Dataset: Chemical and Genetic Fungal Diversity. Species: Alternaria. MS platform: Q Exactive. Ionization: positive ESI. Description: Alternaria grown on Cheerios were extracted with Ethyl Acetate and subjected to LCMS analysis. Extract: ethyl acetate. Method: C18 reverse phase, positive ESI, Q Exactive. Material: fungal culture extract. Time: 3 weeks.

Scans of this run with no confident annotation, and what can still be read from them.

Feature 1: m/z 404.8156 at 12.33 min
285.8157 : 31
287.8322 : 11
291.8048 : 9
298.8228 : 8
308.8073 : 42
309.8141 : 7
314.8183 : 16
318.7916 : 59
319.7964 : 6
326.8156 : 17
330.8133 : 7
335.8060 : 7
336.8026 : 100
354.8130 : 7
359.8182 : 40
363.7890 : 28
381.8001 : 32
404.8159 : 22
Likely inorganic or metal-containing ion.

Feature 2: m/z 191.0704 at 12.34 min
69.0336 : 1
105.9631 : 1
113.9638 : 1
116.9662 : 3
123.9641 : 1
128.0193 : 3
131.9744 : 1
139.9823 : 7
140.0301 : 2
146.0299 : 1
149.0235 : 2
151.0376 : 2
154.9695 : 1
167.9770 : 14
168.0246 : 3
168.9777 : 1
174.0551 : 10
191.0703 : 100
Best ion formula, uncertain: C11H11O3+. Another ion of the same compound would help confirm this.

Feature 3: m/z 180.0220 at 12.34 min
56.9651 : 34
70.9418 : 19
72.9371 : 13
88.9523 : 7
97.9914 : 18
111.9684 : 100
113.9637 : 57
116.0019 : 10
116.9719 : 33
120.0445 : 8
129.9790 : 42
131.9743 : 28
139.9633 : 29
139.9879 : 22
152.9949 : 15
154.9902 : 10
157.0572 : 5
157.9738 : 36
Likely inorganic or metal-containing ion.

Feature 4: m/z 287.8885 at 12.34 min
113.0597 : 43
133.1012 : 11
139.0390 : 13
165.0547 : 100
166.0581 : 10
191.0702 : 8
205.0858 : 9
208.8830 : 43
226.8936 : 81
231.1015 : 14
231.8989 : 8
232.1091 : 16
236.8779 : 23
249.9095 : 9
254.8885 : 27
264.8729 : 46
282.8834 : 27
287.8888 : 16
Likely inorganic or metal-containing ion. A better scan would help confirm this.

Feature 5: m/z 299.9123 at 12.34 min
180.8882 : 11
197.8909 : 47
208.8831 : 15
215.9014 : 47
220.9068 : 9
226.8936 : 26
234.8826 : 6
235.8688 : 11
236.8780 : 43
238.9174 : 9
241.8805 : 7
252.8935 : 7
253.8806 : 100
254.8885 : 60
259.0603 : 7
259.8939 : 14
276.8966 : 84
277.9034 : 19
Likely inorganic or metal-containing ion.

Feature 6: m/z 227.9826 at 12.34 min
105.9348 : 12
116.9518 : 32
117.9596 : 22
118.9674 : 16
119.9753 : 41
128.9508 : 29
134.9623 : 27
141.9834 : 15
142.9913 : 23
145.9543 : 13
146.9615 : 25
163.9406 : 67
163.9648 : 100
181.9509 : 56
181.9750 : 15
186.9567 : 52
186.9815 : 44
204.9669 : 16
Likely inorganic or metal-containing ion.

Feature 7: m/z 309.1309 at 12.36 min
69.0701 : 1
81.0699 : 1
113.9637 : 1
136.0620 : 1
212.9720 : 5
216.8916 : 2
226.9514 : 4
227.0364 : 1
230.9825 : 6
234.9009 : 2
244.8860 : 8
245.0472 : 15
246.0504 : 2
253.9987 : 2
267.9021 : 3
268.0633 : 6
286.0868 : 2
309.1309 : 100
The ion is C14H22NaO6+. Another ion of the same compound would help confirm this.

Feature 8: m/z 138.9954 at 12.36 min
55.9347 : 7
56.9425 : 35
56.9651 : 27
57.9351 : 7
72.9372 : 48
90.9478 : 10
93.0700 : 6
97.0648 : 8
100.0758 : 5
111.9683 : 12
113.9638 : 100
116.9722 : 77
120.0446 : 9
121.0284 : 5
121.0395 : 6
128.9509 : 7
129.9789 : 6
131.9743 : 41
Likely inorganic or metal-containing ion.

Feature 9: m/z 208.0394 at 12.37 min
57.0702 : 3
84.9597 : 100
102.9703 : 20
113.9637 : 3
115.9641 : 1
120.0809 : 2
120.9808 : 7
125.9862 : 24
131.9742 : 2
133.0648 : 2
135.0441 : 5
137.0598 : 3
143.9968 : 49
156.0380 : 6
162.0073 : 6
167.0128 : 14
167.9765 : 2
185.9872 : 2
Reads as calcium adduct ion (CaC7H10N3O2+).

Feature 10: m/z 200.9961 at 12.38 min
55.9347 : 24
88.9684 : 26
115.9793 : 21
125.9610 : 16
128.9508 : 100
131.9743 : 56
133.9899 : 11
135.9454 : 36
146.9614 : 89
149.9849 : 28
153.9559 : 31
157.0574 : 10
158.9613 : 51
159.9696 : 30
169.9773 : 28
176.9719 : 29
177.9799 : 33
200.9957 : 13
Likely inorganic or metal-containing ion.

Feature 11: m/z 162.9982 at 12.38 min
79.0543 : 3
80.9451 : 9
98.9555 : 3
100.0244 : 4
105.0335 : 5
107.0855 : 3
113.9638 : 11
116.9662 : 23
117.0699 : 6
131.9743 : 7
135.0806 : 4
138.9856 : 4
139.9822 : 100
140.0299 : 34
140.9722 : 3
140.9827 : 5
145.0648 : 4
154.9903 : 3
Likely inorganic or metal-containing ion. A better scan would help confirm this.

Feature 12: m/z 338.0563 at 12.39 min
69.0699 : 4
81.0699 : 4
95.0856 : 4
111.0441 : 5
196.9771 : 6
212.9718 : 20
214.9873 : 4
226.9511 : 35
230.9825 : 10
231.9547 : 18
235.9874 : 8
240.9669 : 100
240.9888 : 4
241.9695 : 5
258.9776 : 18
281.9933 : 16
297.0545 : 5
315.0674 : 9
Likely inorganic or metal-containing ion.

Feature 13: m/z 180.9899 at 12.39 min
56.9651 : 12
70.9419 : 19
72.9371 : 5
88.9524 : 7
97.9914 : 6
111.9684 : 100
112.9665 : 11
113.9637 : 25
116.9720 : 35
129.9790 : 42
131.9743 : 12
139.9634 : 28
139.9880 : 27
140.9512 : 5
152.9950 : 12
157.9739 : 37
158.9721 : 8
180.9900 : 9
Likely inorganic or metal-containing ion.

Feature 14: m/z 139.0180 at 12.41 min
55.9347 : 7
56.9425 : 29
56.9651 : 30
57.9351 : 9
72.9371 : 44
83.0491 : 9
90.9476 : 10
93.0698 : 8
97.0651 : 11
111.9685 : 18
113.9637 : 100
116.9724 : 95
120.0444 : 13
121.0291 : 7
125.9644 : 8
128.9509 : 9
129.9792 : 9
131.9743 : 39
Likely inorganic or metal-containing ion.

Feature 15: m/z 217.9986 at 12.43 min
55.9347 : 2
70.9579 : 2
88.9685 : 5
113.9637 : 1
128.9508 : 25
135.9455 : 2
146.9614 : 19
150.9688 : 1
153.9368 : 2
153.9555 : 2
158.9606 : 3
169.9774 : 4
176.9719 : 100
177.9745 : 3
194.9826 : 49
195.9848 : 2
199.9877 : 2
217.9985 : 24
Likely inorganic or metal-containing ion.

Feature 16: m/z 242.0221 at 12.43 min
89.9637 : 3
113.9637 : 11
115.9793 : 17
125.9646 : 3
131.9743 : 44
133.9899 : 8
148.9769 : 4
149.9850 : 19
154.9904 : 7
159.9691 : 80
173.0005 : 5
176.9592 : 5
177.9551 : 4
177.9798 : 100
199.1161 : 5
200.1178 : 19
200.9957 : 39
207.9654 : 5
Likely inorganic or metal-containing ion.

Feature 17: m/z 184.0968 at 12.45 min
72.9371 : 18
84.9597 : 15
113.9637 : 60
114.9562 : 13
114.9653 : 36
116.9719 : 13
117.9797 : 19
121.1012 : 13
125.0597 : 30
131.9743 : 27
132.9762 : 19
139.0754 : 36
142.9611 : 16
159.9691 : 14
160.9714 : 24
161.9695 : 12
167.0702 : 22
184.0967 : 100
Ion C9H14NO3+, likely [M+H]+ of C9H13NO3; structure open. Much of the strong signal is not assigned to this ion.

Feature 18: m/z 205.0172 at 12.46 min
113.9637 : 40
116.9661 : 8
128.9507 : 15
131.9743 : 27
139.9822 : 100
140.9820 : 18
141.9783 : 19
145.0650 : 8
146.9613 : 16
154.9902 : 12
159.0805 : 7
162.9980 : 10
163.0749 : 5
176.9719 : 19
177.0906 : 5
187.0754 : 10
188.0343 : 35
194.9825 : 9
Likely inorganic or metal-containing ion.

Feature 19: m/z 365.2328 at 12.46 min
81.0698 : 11 "C6H9+"
95.0494 : 11 "C6H7O+"
95.0859 : 10 "C7H11+"
109.1012 : 24 "C8H13+"
119.0856 : 23 "C9H11+"
121.1013 : 18
123.0443 : 31 "C7H7O2+"
141.0546 : 16 "C7H9O3+"
145.1012 : 6 "C11H13+"
147.1171 : 17
189.1638 : 38 "C14H21+"
221.1174 : 14 "C13H17O3+"
306.2793 : 25
311.2001 : 14 "C21H27O2+ (loss of 3 H2O)"
325.1407 : 100
329.2112 : 57 "C21H29O3+ (loss of 2 H2O)"
347.2215 : 40 "C21H31O4+ (loss of H2O)"
365.2319 : 9 "C21H33O5+ precursor"
Ion C21H33O5+, likely [M+H]+ of C21H32O5; structure open.

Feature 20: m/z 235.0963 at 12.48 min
113.9638 : 15
131.9743 : 10
147.1172 : 4
161.0960 : 17 "C11H13O+ (loss of C2H2O3)"
174.0673 : 11 "C11H10O2+•"
175.0754 : 30 "C11H11O2+ (loss of C2H4O2)"
176.9719 : 4
179.1065 : 4 "C11H15O2+ (loss of C2O2)"
185.0597 : 16 "C12H9O2+ (loss of CH6O2)"
188.9244 : 9
189.0911 : 33 "C12H13O2+ (loss of CH2O2)"
191.0703 : 22 "C11H11O3+ (loss of C2H4O)"
193.9300 : 28
208.0141 : 15
211.9408 : 32
217.0859 : 100 "C13H13O3+ (loss of H2O)"
218.0894 : 8
235.0960 : 65 "C13H15O4+ precursor"
Ion C13H15O4+, likely [M+H]+ of C13H14O4; structure open.

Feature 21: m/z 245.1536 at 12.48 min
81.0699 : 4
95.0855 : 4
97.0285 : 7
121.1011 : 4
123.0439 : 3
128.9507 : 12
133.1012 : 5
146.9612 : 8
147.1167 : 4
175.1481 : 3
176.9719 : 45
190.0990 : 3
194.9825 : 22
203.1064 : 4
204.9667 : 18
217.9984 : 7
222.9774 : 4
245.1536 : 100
The ion is C16H21O2+. Another ion of the same compound would help confirm this.

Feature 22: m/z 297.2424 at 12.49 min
57.0702 : 30 "C4H9+"
67.0544 : 40 "C5H7+"
69.0700 : 31 "C5H9+"
71.0856 : 61 "C5H11+"
81.0699 : 74 "C6H9+"
95.0855 : 70 "C7H11+"
99.0805 : 60 "C6H11O+"
107.0856 : 33 "C8H11+"
109.1012 : 43 "C8H13+"
121.1011 : 30
195.8958 : 31
213.9060 : 39
232.9269 : 37
250.9375 : 31
251.8855 : 81
256.2634 : 100
274.9015 : 43
279.2319 : 94 "C18H31O2+ (loss of H2O)"
The ion is C18H33O3+.

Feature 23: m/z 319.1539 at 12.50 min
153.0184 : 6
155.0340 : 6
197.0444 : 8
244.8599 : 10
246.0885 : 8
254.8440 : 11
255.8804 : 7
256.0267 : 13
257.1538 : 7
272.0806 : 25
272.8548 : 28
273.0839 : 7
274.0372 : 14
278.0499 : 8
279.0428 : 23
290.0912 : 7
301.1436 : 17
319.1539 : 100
Best ion formula, uncertain: C18H23O5+. The call may need more than this one scan. Much of the strong signal is not assigned to this ion.

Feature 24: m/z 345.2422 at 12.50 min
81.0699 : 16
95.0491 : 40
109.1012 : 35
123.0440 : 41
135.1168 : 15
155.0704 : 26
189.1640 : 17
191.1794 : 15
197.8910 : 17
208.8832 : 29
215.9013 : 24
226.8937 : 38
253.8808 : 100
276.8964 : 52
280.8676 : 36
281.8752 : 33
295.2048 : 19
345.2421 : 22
The ion is C22H33O3+. Much of the strong signal is not assigned to this ion.
